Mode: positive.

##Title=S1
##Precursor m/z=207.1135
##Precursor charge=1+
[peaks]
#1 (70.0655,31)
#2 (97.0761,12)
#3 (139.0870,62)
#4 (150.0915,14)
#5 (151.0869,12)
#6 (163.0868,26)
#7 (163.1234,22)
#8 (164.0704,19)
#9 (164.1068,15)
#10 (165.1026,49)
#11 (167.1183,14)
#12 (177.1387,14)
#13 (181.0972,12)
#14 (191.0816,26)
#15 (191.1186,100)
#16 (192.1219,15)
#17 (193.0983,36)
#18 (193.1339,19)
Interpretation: Ion formula C11H15N2O2+; adduct and structure open. This scan alone may not settle the call. (p = 0.98). Elutes at 65 s.
Fragment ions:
- 70.0655 = C4H8N+
- 97.0761 = C5H9N2+
- 139.0870 = C7H11N2O+ (loss of C4H4O)
- 150.0915 = C9H12NO+ (loss of C2H3NO)
- 151.0869 = C8H11N2O+ (loss of C3H4O)
- 163.0868 = C9H11N2O+ (loss of C2H4O)
- 163.1234 = C10H15N2+ (loss of CO2)
- 164.0704 = C9H10NO2+ (loss of C2H5N)
- 164.1068 = C10H14NO+ (loss of HNCO)
- 165.1026 = C9H13N2O+ (loss of C2H2O)
- 181.0972 = C9H13N2O2+ (loss of C2H2)
- 191.0816 = C10H11N2O2+ (loss of CH4)
- 193.0983 = C10H13N2O2+ (loss of CH2)

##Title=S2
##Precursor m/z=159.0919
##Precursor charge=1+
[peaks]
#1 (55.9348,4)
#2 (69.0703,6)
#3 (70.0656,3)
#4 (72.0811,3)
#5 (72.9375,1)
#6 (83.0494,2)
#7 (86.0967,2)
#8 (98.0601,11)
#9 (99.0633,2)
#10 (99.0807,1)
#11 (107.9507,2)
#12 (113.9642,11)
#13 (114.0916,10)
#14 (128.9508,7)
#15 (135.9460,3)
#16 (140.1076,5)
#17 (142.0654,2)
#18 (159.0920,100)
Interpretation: Best ion formula, uncertain: C10H11N2+. This scan alone may not settle the call. Elutes at 67 s.

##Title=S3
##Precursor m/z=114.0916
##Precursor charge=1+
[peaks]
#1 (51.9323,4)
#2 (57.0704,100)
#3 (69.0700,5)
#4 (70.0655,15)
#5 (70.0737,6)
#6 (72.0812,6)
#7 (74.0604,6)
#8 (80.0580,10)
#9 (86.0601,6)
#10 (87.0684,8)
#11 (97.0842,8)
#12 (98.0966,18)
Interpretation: Ion C6H12NO+, likely [M+H]+ of C6H11NO; structure open. (p = 0.78). Elutes at 65 s.
Fragment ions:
- 57.0704 = C4H9+ (loss of C2H3NO)
- 69.0700 = C5H9+ (loss of CH3NO)
- 70.0655 = C4H8N+ (loss of C2H4O)
- 72.0812 = C4H10N+ (loss of C2H2O)
- 74.0604 = C3H8NO+ (loss of C3H4)
- 86.0601 = C4H8NO+ (loss of C2H4)

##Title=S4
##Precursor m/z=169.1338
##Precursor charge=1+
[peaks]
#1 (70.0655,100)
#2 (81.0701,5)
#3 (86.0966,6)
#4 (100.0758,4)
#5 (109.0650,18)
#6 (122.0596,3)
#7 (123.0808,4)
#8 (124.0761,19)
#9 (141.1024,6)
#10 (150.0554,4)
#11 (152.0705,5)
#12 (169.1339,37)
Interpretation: Ion C9H17N2O+, likely [M+H]+ of C9H16N2O; structure open. (p = 0.86). Elutes at 63 s.
Fragment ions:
- 70.0655 = C4H8N+ (loss of C5H9NO)
- 81.0701 = C6H9+ (loss of C3H8N2O)
- 86.0966 = C5H12N+ (loss of C4H5NO)
- 100.0758 = C5H10NO+ (loss of C4H7N)
- 109.0650 = C7H9O+ (loss of C2H8N2)
- 124.0761 = C7H10NO+ (loss of C2H7N)
- 141.1024 = C7H13N2O+ (loss of C2H4)
- 169.1339 = precursor

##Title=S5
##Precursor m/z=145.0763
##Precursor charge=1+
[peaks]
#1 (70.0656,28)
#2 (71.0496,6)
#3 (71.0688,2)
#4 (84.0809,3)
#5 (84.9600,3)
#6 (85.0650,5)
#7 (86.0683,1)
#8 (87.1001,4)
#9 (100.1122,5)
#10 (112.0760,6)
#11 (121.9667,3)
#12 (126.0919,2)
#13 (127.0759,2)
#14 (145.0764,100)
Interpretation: Ion formula C9H9N2+; adduct and structure open. Elutes at 66 s.

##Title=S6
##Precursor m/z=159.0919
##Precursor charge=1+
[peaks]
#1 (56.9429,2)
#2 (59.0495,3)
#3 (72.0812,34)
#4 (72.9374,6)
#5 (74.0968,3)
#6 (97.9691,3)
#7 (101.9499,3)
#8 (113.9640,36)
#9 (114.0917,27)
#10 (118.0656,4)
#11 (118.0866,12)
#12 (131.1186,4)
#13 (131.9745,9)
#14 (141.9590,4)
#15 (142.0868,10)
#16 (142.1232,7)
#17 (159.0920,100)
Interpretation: Best ion formula, uncertain: C10H11N2+. This scan alone may not settle the call. Elutes at 63 s.

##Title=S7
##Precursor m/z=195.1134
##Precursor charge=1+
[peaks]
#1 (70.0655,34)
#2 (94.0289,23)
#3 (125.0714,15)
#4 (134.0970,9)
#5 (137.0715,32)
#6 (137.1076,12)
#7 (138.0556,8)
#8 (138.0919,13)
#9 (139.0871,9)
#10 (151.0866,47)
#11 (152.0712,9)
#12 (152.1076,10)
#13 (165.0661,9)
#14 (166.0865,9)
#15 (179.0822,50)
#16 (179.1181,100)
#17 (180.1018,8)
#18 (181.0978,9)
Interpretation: Ion C10H15N2O2+, likely [M+H]+ of C10H14N2O2; structure open. This scan alone may not settle the call. (p = 0.73). Elutes at 60 s.
Fragment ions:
- 70.0655 = C4H8N+
- 94.0289 = C5H4NO+
- 125.0714 = C6H9N2O+ (loss of C4H6O)
- 134.0970 = C9H12N+ (loss of CH3NO2)
- 137.0715 = C7H9N2O+ (loss of C3H6O)
- 137.1076 = C8H13N2+ (loss of C2H2O2)
- 138.0556 = C7H8NO2+ (loss of C3H7N)
- 138.0919 = C8H12NO+ (loss of C2H3NO)
- 139.0871 = C7H11N2O+ (loss of C3H4O)
- 151.0866 = C8H11N2O+ (loss of C2H4O)
- 152.0712 = C8H10NO2+ (loss of C2H5N)
- 152.1076 = C9H14NO+ (loss of HNCO)
- 165.0661 = C8H9N2O2+ (loss of C2H6)
- 166.0865 = C9H12NO2+ (loss of CH3N)
- 179.0822 = C9H11N2O2+ (loss of CH4)
- 181.0978 = C9H13N2O2+ (loss of CH2)

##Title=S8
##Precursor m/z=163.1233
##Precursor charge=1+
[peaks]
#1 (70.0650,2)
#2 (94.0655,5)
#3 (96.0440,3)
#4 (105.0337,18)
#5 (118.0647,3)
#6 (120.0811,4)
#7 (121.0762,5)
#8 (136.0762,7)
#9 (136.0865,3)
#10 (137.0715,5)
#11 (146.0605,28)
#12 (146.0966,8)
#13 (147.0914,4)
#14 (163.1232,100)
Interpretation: Ion formula C10H15N2+; adduct and structure open. Elutes at 65 s.

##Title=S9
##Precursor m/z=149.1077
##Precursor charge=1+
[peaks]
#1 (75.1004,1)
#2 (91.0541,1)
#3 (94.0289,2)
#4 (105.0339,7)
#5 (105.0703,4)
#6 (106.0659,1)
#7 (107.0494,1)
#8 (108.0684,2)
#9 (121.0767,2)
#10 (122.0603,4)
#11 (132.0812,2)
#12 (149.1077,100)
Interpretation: Best ion formula, uncertain: C9H13N2+. Elutes at 61 s.

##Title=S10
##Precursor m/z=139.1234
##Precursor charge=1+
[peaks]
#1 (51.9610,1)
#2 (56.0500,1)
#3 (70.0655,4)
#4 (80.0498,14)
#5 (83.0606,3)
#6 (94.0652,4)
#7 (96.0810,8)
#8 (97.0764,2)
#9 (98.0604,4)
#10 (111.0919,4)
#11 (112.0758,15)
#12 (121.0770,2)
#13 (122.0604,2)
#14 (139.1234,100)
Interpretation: Best ion formula, uncertain: C8H15N2+. (p = 0.55). Elutes at 65 s.
Fragment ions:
- 56.0500 = C3H6N+ (loss of C5H9N)
- 70.0655 = C4H8N+ (loss of C4H7N)
- 80.0498 = C5H6N+ (loss of C3H9N)
- 83.0606 = C4H7N2+ (loss of C4H8)
- 94.0652 = C6H8N+ (loss of C2H7N)
- 96.0810 = C6H10N+ (loss of C2H5N)
- 97.0764 = C5H9N2+ (loss of C3H6)
- 111.0919 = C6H11N2+ (loss of C2H4)
- 139.1234 = precursor

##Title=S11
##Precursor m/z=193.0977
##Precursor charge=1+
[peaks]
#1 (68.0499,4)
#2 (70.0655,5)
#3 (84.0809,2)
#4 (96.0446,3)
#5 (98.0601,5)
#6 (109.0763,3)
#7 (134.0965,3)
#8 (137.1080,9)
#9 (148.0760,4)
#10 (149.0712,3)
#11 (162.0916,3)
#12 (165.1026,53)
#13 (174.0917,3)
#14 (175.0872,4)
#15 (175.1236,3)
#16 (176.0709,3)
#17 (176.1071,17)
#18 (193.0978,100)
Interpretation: Best ion formula, uncertain: C10H13N2O2+. (p = 0.86). Elutes at 64 s.
Fragment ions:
- 68.0499 = C4H6N+
- 70.0655 = C4H8N+
- 84.0809 = C5H10N+
- 96.0446 = C5H6NO+ (loss of C5H7NO)
- 98.0601 = C5H8NO+ (loss of C5H5NO)
- 109.0763 = C6H9N2+ (loss of C4H4O2)
- 134.0965 = C9H12N+ (loss of CHNO2)
- 137.1080 = C8H13N2+ (loss of C2O2)
- 148.0760 = C9H10NO+ (loss of CH3NO)
- 149.0712 = C8H9N2O+ (loss of C2H4O)
- 165.1026 = C9H13N2O+ (loss of CO)
- 175.0872 = C10H11N2O+ (loss of H2O)
- 176.0709 = C10H10NO2+ (loss of NH3)
- 193.0978 = precursor
Candidates, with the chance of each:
- O=C1C2CCCN2C(=O)C2=CCCN12 as [M+H]+ (in silico) 13%
- Pelopurin A, O=C1C2CCCN2C(=O)C2(O)CCCN12 as [M+H-H2O]+ 4%
- none of these 83%

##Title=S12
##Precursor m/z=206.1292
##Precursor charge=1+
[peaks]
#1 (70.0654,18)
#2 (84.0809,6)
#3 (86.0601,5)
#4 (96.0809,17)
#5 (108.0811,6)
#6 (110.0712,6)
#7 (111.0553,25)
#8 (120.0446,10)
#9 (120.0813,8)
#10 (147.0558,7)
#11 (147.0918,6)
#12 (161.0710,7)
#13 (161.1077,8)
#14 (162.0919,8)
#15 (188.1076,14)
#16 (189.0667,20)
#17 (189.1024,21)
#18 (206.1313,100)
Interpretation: Neutral losses: NH3 to 189.1024, CH3NO to 161.1077, C2H7N to 161.0710, C3H9N to 147.0558. Low-mass fragments fit 161.1077 C10H13N2+, 161.0710 C9H9N2O+, 147.0918 C9H11N2+, 120.0813 C8H10N+, 111.0553 C5H7N2O+, 110.0712 C5H8N3+, 108.0811 C7H10N+, 96.0809 C6H10N+, 86.0601 C4H8NO+, 84.0809 C5H10N+, 70.0654 C4H8N+. No confident formula. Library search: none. Elutes at 62 s.

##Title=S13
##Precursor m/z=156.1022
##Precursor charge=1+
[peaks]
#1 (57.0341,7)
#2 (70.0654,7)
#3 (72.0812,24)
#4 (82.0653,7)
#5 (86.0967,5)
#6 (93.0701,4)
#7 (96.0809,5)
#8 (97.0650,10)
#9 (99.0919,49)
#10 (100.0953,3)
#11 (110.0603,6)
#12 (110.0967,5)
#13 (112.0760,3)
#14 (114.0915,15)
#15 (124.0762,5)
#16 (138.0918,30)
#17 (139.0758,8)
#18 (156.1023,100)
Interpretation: Ion C8H14NO2+, likely [M+H]+ of C8H13NO2; structure open. (p = 0.87). Elutes at 65 s.
Fragment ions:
- 57.0341 = C3H5O+ (loss of C5H9NO)
- 70.0654 = C4H8N+ (loss of C4H6O2)
- 72.0812 = C4H10N+ (loss of C4H4O2)
- 82.0653 = C5H8N+ (loss of C3H6O2)
- 86.0967 = C5H12N+ (loss of C3H2O2)
- 93.0701 = C7H9+ (loss of CH5NO2)
- 96.0809 = C6H10N+ (loss of C2H4O2)
- 97.0650 = C6H9O+ (loss of C2H5NO)
- 110.0603 = C6H8NO+ (loss of C2H6O)
- 110.0967 = C7H12N+ (loss of CH2O2)
- 112.0760 = C6H10NO+ (loss of C2H4O)
- 114.0915 = C6H12NO+ (loss of C2H2O)
- 124.0762 = C7H10NO+ (loss of CH4O)
- 138.0918 = C8H12NO+ (loss of H2O)
- 139.0758 = C8H11O2+ (loss of NH3)
- 156.1023 = precursor

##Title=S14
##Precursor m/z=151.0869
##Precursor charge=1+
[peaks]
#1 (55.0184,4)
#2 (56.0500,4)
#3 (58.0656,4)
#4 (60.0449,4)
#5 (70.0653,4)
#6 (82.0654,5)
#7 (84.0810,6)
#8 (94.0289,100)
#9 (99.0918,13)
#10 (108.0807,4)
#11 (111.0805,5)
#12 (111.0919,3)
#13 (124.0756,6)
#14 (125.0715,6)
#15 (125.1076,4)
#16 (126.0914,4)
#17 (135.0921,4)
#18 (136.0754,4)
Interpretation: Ion C8H11N2O+, likely [M+H]+ of C8H10N2O; structure open. (p = 0.77). Elutes at 64 s.
Fragment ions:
- 55.0184 = C3H3O+ (loss of C5H8N2)
- 60.0449 = C2H6NO+ (loss of C6H5N)
- 82.0654 = C5H8N+ (loss of C3H3NO)
- 84.0810 = C5H10N+ (loss of C3HNO)
- 94.0289 = C5H4NO+ (loss of C3H7N)
- 108.0807 = C7H10N+ (loss of HNCO)
- 111.0805 = C7H11O+ (loss of CN2)
- 124.0756 = C7H10NO+ (loss of HCN)
- 125.0715 = C6H9N2O+ (loss of C2H2)

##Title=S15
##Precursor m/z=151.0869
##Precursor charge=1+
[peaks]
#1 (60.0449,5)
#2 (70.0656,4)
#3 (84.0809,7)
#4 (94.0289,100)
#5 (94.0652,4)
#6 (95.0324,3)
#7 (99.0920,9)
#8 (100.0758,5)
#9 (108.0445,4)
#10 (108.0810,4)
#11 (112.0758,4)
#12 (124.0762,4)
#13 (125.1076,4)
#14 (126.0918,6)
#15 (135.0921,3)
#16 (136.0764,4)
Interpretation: Ion C8H11N2O+, likely [M+H]+ of C8H10N2O; structure open. (p = 0.78). Elutes at 64 s.
Fragment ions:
- 60.0449 = C2H6NO+ (loss of C6H5N)
- 84.0809 = C5H10N+ (loss of C3HNO)
- 94.0289 = C5H4NO+ (loss of C3H7N)
- 112.0758 = C6H10NO+ (loss of C2HN)

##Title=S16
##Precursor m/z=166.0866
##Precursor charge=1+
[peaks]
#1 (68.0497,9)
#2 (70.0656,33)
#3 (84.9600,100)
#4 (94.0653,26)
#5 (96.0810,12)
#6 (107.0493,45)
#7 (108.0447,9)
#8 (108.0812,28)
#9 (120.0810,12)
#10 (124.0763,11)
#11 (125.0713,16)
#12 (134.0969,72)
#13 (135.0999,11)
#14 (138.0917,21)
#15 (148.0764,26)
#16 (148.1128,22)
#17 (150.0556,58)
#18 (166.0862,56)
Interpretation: Ion formula C9H12NO2+; adduct and structure open. (p = 1.00). Elutes at 63 s.
Fragment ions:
- 68.0497 = C4H6N+ (loss of C5H6O2)
- 70.0656 = C4H8N+ (loss of C5H4O2)
- 94.0653 = C6H8N+ (loss of C3H4O2)
- 96.0810 = C6H10N+ (loss of C3H2O2)
- 107.0493 = C7H7O+ (loss of C2H5NO)
- 108.0447 = C6H6NO+ (loss of C3H6O)
- 108.0812 = C7H10N+ (loss of C2H2O2)
- 120.0810 = C8H10N+ (loss of CH2O2)
- 124.0763 = C7H10NO+ (loss of C2H2O)
- 138.0917 = C8H12NO+ (loss of CO)
- 148.0764 = C9H10NO+ (loss of H2O)
- 150.0556 = C8H8NO2+ (loss of CH4)
- 166.0862 = precursor

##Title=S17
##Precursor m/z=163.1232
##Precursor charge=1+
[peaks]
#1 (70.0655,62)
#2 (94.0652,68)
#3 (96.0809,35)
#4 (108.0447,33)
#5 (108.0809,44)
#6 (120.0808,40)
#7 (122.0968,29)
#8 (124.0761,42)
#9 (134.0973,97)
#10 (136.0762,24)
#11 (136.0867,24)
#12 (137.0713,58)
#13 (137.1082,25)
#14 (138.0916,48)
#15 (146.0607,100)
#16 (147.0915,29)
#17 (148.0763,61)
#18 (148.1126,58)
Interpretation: Ion formula C10H15N2+; adduct and structure open. Elutes at 65 s.

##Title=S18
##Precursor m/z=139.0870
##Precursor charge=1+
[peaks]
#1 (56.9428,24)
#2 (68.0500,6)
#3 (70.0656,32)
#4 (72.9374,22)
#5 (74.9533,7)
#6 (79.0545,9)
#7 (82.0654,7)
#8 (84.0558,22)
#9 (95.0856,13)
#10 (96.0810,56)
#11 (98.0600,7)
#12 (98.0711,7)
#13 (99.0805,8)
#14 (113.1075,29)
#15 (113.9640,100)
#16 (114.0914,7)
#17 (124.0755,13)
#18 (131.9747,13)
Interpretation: Best ion formula, uncertain: C7H11N2O+. Much of the strong signal is not assigned to this ion. Elutes at 61 s.

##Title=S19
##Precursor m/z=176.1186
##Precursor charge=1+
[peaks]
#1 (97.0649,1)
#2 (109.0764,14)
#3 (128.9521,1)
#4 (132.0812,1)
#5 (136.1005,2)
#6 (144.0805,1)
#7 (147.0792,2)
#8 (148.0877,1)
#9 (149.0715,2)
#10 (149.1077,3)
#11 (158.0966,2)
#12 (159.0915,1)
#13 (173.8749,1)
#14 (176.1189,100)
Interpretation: Best ion formula, uncertain: C10H14N3+. (p = 0.89). Elutes at 61 s.
Fragment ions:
- 109.0764 = C6H9N2+ (loss of C4H5N)
- 132.0812 = C9H10N+ (loss of CH4N2)
- 136.1005 = C8H12N2+•
- 147.0792 = C8H9N3+•
- 148.0877 = C8H10N3+ (loss of C2H4)
- 149.1077 = C9H13N2+ (loss of HCN)
- 159.0915 = C10H11N2+ (loss of NH3)
- 176.1189 = precursor

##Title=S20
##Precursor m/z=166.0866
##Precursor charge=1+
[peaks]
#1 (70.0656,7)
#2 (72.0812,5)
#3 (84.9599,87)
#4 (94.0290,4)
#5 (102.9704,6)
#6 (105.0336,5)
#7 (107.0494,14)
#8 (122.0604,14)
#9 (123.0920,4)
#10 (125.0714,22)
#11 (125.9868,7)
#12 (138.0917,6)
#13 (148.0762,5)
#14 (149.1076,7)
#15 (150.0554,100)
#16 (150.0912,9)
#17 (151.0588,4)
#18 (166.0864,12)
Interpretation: Ion C9H12NO2+, likely [M+H]+ of C9H11NO2; structure open. (p = 0.75). Elutes at 64 s.
Fragment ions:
- 70.0656 = C4H8N+ (loss of C5H4O2)
- 94.0290 = C5H4NO+ (loss of C4H8O)
- 105.0336 = C7H5O+ (loss of C2H7NO)
- 107.0494 = C7H7O+ (loss of C2H5NO)
- 122.0604 = C7H8NO+ (loss of C2H4O)
- 138.0917 = C8H12NO+ (loss of CO)
- 148.0762 = C9H10NO+ (loss of H2O)
- 150.0554 = C8H8NO2+ (loss of CH4)
- 166.0864 = precursor

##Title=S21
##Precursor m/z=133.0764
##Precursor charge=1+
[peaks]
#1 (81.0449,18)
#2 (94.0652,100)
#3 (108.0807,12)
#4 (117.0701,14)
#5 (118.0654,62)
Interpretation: Best ion formula, uncertain: C8H9N2+. (p = 0.68). Elutes at 61 s.
Fragment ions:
- 81.0449 = C4H5N2+ (loss of C4H4)
- 94.0652 = C6H8N+ (loss of C2HN)

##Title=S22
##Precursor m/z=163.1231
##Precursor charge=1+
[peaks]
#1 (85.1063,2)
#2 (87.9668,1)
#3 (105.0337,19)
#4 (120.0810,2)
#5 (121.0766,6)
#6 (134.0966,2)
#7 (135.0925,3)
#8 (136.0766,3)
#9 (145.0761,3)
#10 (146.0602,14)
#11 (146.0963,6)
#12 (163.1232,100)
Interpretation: Ion formula C10H15N2+; adduct and structure open. Elutes at 64 s.

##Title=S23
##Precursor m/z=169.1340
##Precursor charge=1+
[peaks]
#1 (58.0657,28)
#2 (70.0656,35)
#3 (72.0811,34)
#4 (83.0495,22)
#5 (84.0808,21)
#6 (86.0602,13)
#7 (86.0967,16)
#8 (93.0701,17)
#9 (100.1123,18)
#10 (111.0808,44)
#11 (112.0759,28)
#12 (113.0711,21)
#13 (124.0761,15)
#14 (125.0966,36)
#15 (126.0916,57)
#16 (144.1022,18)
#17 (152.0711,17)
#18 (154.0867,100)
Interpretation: Best ion formula, uncertain: C9H17N2O+. (p = 0.67). Elutes at 66 s.
Fragment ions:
- 58.0657 = C3H8N+
- 70.0656 = C4H8N+ (loss of C5H9NO)
- 72.0811 = C4H10N+ (loss of C5H7NO)
- 83.0495 = C5H7O+ (loss of C4H10N2)
- 84.0808 = C5H10N+ (loss of C4H7NO)
- 86.0602 = C4H8NO+ (loss of C5H9N)
- 86.0967 = C5H12N+ (loss of C4H5NO)
- 93.0701 = C7H9+ (loss of C2H8N2O)
- 100.1123 = C6H14N+ (loss of C3H3NO)
- 111.0808 = C7H11O+ (loss of C2H6N2)
- 112.0759 = C6H10NO+ (loss of C3H7N)
- 113.0711 = C5H9N2O+ (loss of C4H8)
- 124.0761 = C7H10NO+ (loss of C2H7N)
- 125.0966 = C8H13O+ (loss of CH4N2)
- 126.0916 = C7H12NO+ (loss of C2H5N)

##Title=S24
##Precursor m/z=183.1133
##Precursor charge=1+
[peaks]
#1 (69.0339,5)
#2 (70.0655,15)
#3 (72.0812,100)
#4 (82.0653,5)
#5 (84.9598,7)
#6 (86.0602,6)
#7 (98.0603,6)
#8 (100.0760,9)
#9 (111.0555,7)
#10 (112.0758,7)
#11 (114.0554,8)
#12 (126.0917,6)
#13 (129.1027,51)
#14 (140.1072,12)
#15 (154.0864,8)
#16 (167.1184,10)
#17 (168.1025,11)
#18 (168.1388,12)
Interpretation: Best ion formula, uncertain: C9H15N2O2+. (p = 0.74). Elutes at 65 s.
Fragment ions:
- 69.0339 = C4H5O+
- 70.0655 = C4H8N+
- 72.0812 = C4H10N+
- 82.0653 = C5H8N+
- 86.0602 = C4H8NO+ (loss of C5H7NO)
- 98.0603 = C5H8NO+ (loss of C4H7NO)
- 100.0760 = C5H10NO+ (loss of C4H5NO)
- 111.0555 = C5H7N2O+ (loss of C4H8O)
- 112.0758 = C6H10NO+ (loss of C3H5NO)
- 114.0554 = C5H8NO2+ (loss of C4H7N)
- 126.0917 = C7H12NO+ (loss of C2H3NO)
- 129.1027 = C6H13N2O+ (loss of C3H2O)
- 140.1072 = C8H14NO+ (loss of HNCO)
- 154.0864 = C8H12NO2+ (loss of CH3N)

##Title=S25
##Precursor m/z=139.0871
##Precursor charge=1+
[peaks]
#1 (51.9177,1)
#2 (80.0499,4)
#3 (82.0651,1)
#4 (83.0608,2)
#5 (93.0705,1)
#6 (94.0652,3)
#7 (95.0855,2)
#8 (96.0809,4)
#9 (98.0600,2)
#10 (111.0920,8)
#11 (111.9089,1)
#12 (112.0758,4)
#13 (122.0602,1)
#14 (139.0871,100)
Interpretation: Ion C7H11N2O+, likely [M+H]+ of C7H10N2O; structure open. (p = 0.73). Elutes at 67 s.
Fragment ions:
- 80.0499 = C5H6N+ (loss of C2H5NO)
- 82.0651 = C5H8N+ (loss of C2H3NO)
- 83.0608 = C4H7N2+ (loss of C3H4O)
- 94.0652 = C6H8N+ (loss of CH3NO)
- 96.0809 = C6H10N+ (loss of HNCO)
- 98.0600 = C5H8NO+ (loss of C2H3N)
- 111.0920 = C6H11N2+ (loss of CO)
- 112.0758 = C6H10NO+ (loss of HCN)
- 122.0602 = C7H8NO+ (loss of NH3)
- 139.0871 = precursor

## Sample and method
Organism: Homo sapiens
Mass spectrometer: Q Exactive
Preparation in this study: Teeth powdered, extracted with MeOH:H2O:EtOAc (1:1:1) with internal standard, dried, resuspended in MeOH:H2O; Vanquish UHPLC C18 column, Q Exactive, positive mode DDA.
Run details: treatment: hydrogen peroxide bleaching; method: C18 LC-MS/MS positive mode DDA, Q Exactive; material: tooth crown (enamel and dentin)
Project: phase 3 300 human teeth samples
MassIVE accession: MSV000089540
